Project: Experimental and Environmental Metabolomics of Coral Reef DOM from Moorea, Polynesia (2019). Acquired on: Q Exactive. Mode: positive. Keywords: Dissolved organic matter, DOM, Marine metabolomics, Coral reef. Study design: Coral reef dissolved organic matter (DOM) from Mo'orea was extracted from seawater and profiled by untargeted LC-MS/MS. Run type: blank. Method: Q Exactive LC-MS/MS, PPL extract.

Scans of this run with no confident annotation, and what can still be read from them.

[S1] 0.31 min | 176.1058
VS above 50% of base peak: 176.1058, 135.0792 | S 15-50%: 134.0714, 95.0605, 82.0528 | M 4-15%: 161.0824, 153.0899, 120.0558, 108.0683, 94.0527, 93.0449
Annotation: Unknown.

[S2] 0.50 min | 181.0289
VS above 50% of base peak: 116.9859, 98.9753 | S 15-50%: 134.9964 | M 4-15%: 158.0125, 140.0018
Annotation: Probably not a sample metabolite as such: calcium adduct ion, CaC9H10Na+.

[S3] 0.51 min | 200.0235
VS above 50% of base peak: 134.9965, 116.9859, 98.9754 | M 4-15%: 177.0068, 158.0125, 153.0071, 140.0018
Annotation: Likely inorganic or metal-containing ion.

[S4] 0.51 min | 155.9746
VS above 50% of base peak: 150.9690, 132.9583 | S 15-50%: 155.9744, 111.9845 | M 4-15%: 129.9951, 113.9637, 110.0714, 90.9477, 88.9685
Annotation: Likely inorganic or metal-containing ion.

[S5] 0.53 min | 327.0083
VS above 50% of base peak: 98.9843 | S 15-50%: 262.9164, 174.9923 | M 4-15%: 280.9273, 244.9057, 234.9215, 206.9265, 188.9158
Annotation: Ion C9H19Cl3O4P+, likely [M+H]+ of C9H18Cl3O4P; structure open. Likely class: Organic phosphoric acids and derivatives.
Ranked candidates for C9H18Cl3O4P [M+H]+: 0.30 Tris(2-chloropropyl) phosphate, CC(Cl)COP(=O)(OCC(C)Cl)OCC(C)Cl; 0.26 Tris(1-chloro-2-propyl)phosphate, CC(CCl)OP(=O)(OC(C)CCl)OC(C)CCl; 0.44 other

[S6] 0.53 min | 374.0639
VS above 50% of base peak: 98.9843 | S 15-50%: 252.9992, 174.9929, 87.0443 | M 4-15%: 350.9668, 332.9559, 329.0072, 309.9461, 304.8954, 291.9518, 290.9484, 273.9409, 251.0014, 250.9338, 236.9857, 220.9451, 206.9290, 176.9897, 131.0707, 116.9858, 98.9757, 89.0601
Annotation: Likely inorganic or metal-containing ion.

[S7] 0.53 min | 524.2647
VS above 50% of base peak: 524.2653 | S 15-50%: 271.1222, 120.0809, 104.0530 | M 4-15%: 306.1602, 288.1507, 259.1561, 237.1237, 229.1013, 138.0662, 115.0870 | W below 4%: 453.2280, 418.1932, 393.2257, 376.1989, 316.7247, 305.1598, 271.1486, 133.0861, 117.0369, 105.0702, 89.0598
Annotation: [M+H]+ of C23H37N7O5S; a weak lead is Met-Arg-Phe-Ala acetate salt, CSCCC(N)C(=O)NC(CCCN=C(N)N)C(=O)NC(Cc1ccccc1)C(=O)NC(C)C(=O)O or something close to it. Likely class: Polypeptides.
Peak formulas, by exact mass: 104.0530 C4H10NS+; 105.0702 C8H9+; 115.0870 C5H11N2O+; 117.0369 C5H9OS+; 120.0809 C8H10N+; 138.0662 C6H8N3O+; 237.1237 C12H17N2O3+; 259.1561 C14H19N4O+; 288.1507 C19H18N3+; 306.1602 C11H24N5O3S+; 376.1989 C18H26N5O4+; 393.2257 C18H29N6O4+; 453.2280 C20H33N6O4S+; 524.2653 precursor
Ranked candidates for C23H37N7O5S [M+H]+: 0.24 Met-Arg-Phe-Ala acetate salt, CSCCC(N)C(=O)NC(CCCN=C(N)N)C(=O)NC(Cc1ccccc1)C(=O)NC(C)C(=O)O; 0.76 other

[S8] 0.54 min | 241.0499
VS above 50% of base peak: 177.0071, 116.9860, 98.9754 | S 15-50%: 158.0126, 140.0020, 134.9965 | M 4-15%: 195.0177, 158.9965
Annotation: Probably not a sample metabolite as such: calcium adduct ion, CaC8H13N2O4+.

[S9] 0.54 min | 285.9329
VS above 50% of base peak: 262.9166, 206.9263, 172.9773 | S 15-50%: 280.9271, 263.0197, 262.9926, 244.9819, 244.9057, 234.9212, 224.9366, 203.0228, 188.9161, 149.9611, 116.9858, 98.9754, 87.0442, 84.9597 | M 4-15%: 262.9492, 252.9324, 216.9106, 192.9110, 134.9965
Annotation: Likely inorganic or metal-containing ion.

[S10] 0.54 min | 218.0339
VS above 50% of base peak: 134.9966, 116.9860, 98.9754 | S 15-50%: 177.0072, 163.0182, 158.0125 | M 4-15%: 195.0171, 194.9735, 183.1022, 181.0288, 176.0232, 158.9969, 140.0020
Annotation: Likely inorganic or metal-containing ion.

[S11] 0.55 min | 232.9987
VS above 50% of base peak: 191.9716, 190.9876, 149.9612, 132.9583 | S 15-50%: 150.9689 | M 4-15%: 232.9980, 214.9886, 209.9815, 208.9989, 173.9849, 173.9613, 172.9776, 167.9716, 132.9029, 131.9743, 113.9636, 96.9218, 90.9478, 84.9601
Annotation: Likely inorganic or metal-containing ion.

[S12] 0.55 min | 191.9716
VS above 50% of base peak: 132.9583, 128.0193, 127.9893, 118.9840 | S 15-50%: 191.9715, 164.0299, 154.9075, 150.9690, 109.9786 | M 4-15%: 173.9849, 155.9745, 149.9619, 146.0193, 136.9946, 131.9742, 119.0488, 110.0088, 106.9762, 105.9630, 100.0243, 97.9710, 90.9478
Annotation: Likely inorganic or metal-containing ion.

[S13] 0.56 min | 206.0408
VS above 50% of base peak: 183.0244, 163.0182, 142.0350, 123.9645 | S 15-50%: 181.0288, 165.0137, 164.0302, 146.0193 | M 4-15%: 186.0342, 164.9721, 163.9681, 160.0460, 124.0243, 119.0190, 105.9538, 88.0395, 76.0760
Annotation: Neutral losses: C2H2O to 164.0302, C2H4O2 to 146.0193.

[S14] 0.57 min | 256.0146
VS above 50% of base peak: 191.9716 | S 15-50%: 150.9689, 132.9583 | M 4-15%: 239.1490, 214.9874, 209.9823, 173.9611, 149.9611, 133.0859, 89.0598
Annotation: Likely inorganic or metal-containing ion.

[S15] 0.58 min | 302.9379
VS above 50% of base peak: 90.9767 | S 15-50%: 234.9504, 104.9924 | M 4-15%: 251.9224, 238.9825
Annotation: Likely inorganic or metal-containing ion.

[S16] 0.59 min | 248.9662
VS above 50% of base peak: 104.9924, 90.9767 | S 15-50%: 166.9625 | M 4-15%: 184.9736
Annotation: Likely inorganic or metal-containing ion.

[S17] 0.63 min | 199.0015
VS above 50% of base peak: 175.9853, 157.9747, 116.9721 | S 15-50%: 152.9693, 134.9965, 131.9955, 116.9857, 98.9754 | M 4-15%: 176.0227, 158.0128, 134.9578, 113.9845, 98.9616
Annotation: Likely inorganic or metal-containing ion.

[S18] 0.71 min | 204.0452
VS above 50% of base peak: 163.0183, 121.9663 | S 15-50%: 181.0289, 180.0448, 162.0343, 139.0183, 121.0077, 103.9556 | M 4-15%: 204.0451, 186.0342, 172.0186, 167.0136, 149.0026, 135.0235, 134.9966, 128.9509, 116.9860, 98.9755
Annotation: Likely metal adduct ion.

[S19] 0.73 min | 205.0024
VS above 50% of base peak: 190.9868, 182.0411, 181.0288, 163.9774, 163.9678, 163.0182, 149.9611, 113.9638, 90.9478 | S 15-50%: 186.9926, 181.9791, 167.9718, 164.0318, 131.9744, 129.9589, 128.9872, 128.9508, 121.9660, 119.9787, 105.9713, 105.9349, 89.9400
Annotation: Likely inorganic or metal-containing ion.

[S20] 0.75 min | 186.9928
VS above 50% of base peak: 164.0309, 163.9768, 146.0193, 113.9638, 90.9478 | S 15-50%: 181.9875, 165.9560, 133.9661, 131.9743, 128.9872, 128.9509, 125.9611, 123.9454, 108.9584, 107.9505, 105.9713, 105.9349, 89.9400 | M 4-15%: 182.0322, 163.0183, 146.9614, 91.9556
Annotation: Likely inorganic or metal-containing ion.

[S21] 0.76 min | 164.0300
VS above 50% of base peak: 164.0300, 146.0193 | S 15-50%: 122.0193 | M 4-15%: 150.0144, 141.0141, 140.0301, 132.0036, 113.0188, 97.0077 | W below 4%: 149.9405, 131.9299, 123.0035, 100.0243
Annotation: Neutral losses: H2O to 146.0193, CH4O to 132.0036, C2H2O to 122.0193.

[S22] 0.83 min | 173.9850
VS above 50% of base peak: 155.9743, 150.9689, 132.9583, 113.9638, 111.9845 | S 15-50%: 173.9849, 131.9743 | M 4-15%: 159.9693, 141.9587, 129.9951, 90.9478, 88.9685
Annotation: Likely inorganic or metal-containing ion.
